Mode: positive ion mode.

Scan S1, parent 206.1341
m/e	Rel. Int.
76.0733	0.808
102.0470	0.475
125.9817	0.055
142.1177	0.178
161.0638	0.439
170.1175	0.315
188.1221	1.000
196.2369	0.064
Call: Mass differences fit H2O to 188.1221, CH2O2 + H2O to 142.1177. Eluted at 5.1 min.

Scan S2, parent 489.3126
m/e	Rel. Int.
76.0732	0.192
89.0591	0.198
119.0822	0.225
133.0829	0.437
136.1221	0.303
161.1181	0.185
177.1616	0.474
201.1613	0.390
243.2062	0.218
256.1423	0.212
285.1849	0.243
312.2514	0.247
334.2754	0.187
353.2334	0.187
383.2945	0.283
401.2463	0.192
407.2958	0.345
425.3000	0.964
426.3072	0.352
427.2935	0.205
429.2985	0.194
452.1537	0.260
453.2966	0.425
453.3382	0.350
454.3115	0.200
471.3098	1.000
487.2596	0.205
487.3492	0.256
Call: Mass differences fit HCl to 453.3382, CH2O2 + H2O to 425.3000. Small ions: 89.0591 C4H9O2+. Eluted at 5.3 min.

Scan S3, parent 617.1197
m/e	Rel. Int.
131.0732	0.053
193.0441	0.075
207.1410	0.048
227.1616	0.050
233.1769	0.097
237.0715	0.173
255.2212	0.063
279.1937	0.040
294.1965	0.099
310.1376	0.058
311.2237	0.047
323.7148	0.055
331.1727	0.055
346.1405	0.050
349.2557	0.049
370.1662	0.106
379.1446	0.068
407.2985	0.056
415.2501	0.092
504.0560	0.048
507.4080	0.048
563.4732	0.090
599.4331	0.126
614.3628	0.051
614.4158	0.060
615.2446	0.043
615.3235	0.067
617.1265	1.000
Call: Tentative composition C30H26NaO13+. This ion alone may not settle the call. Eluted at 5.1 min.

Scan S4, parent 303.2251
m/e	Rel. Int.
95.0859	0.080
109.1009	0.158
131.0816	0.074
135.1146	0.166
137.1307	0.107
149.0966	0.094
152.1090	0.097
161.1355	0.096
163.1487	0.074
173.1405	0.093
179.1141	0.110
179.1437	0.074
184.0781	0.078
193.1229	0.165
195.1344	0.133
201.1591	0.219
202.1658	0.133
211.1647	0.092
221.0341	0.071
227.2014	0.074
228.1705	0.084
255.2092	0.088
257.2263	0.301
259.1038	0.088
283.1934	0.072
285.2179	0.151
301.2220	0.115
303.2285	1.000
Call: Tentative composition C20H29O2+. The selected precursor is its M+2 isotope peak. Eluted at 5.3 min.

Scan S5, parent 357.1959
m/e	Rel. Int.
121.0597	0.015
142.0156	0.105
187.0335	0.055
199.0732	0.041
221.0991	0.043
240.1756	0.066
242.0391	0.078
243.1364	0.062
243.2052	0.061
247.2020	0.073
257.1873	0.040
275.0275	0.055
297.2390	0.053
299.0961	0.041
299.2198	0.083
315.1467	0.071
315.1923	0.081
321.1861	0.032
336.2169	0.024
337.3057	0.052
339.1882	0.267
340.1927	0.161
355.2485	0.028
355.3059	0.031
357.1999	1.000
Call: Mass differences fit C3H6 to 315.1467. Ranked ion formulas (unconfirmed): C16H29N4O3S+ 0.13. Eluted at 5.2 min.

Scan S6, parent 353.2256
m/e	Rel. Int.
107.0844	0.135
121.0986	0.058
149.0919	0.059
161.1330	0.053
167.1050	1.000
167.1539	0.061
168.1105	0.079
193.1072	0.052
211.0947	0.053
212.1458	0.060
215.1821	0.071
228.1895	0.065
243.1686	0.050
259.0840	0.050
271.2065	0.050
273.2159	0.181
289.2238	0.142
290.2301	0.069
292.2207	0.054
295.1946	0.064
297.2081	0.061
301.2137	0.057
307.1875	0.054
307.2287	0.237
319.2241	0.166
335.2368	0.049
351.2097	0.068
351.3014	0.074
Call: Tentative composition C20H31O5+. The selected precursor is its M+2 isotope peak. Eluted at 5.3 min.

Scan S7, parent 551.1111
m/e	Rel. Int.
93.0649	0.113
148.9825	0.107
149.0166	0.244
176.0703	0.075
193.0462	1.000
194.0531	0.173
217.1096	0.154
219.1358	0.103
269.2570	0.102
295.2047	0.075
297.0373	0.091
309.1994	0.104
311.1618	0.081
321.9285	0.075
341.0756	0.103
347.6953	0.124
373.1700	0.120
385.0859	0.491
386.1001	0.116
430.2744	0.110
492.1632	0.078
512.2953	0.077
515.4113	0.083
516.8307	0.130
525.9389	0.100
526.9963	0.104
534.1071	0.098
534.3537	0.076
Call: Tentative composition C28H23O12+. A better scan would help confirm this. Much of the strong signal is not assigned to this ion. Eluted at 5.1 min.

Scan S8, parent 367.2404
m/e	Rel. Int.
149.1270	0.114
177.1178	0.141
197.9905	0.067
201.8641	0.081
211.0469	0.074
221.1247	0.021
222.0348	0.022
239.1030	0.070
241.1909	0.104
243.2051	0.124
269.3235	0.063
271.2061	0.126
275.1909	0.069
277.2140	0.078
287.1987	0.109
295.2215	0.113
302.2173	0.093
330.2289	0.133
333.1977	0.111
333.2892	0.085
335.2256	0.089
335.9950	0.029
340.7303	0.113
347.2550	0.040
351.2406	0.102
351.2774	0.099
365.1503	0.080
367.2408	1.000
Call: Tentative composition C19H36NaO5+. This ion alone may not settle the call. Eluted at 5.2 min.

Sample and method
Source: Homo sapiens
Mass spectrometer: maXis
Preparation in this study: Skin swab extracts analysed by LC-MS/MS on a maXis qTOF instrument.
Material: skin swab extract
Title: skin swabs
Accession: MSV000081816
